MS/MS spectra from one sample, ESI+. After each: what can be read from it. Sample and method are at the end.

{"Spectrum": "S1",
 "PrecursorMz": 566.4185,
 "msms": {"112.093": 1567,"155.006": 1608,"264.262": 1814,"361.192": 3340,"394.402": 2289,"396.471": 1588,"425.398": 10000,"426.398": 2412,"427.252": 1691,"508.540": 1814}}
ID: Tentative composition C29H61NO7P+. A better scan would help confirm this. Observed at 9.4 min.

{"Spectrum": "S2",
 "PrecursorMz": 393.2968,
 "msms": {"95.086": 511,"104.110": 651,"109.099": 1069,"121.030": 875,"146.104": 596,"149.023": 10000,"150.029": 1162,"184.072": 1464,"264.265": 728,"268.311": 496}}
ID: Tentative composition C24H41O4+. Observed at 9.4 min.
Peak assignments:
m/z 95.086 C7H11+
m/z 149.023 C8H5O3+

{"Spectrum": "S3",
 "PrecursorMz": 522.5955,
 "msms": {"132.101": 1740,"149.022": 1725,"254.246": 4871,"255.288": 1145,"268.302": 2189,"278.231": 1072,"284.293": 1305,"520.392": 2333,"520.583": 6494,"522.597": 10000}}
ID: Tentative composition C36H76N+. Observed at 9.4 min.

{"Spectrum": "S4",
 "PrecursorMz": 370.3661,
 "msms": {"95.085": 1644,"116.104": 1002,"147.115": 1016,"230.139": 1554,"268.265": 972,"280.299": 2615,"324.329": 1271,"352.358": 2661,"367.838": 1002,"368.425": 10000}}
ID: Tentative composition C23H48NO2+. Much of the strong signal is not assigned to this ion. Observed at 9.5 min.

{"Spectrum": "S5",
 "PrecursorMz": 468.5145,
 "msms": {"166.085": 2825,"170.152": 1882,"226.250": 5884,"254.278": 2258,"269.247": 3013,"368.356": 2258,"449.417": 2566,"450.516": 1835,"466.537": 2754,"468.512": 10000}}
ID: Formula: undetermined. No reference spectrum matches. Observed at 9.5 min.

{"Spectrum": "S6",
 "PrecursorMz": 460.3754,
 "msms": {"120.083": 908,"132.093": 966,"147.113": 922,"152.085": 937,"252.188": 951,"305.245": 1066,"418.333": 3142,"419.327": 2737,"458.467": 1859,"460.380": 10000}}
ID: Tentative composition C29H50NO3+. A better scan would help confirm this. Observed at 9.6 min.

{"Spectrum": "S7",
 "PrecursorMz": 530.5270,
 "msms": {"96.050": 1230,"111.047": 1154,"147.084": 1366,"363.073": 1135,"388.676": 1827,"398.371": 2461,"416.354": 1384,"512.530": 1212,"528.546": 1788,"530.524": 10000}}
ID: Tentative composition C36H68NO+. A better scan would help confirm this. Much of the strong signal is not assigned to this ion. Observed at 9.7 min.

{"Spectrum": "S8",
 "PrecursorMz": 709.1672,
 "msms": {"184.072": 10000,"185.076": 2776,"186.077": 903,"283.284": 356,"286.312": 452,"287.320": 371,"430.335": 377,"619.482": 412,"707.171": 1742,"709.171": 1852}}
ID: Tentative formulas, best first: C30H33N2O18+, score 0.11. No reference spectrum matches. Observed at 9.7 min.

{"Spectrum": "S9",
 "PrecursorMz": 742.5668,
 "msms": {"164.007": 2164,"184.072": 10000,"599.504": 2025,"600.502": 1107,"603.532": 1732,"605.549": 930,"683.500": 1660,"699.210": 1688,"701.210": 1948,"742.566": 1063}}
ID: Likely formula C42H80NO7P ([M+H]+, ion C42H81NO7P+). Class: Glycerophospholipids. Observed at 9.8 min.
Peak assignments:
m/z 599.504 C39H67O4+
m/z 603.532 C39H71O4+
m/z 605.549 C39H73O4+
m/z 683.500 C39H72O7P+ (loss of C3H9N)
m/z 742.566 C42H81NO7P+ (precursor)

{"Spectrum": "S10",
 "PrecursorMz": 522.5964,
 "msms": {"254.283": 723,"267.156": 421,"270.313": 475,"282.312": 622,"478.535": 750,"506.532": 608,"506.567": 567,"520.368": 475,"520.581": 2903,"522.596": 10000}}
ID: Tentative composition C36H76N+. Observed at 9.9 min.

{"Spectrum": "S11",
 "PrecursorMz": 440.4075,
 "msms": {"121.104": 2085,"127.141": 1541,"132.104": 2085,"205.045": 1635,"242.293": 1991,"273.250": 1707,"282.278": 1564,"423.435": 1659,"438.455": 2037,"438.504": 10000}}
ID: Tentative composition C27H54NO3+. A better scan would help confirm this. Much of the strong signal is not assigned to this ion. Observed at 9.9 min.

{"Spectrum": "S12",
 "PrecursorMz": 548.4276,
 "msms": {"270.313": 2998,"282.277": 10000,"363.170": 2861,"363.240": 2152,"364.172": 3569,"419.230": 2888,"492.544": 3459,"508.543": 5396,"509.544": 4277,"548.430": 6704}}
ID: Tentative composition C33H58NO5+. Much of the strong signal is not assigned to this ion. Observed at 10.0 min.

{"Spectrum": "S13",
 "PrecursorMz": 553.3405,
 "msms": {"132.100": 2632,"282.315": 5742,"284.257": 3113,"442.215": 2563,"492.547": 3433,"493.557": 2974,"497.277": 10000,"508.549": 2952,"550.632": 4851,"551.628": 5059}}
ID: Precursor loses C4H8 to 497.277. Formula: undetermined. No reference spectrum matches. Observed at 10.1 min.

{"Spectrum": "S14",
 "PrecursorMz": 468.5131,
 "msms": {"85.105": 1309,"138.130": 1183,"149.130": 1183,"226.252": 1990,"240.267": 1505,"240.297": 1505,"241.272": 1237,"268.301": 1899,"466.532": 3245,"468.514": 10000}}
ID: Tentative composition C31H66NO+. A better scan would help confirm this. Much of the strong signal is not assigned to this ion. Observed at 10.1 min.

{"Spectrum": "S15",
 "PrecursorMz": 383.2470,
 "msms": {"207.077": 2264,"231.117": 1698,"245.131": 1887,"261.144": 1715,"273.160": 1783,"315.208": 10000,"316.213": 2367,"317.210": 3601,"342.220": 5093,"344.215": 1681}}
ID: Tentative composition C27H31N2+. A better scan would help confirm this. Observed at 10.1 min.

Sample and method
Organism or sample type: Homo sapiens
Acquired on: maXis
Study design: Sputum from cystic fibrosis patients was cultured at different pH values (5 to 8.5) to see how pH changes the sputum metabolome. Each patient sample is compared across the pH series, with uncultured sputum and a control series (Con) also included.
Treatment: culture in medium at set pH
Dose: pH 8
Clinical group: cystic fibrosis
Material: cystic fibrosis sputum
Data set: WinCF pH Experiment Dec 2015
